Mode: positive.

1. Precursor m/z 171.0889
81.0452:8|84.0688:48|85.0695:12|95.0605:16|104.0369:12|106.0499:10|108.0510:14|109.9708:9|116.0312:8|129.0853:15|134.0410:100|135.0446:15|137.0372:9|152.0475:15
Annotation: Small ions: 106.0499 C3H8NO3+, 95.0605 C5H7N2+, 81.0452 C4H5N2+. No formula scored well. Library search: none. Retention 0.7 min.

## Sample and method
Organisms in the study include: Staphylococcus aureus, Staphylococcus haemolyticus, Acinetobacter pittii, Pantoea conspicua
Mass spectrometer: maXis
Run details: method: C18 reversed phase, positive mode, maXis Impact; material: bacterial isolate extract; extract: 50% methanol
Dataset: Metabolome vs Metagenome Project
Keywords: Bacteria, ISS
Accession: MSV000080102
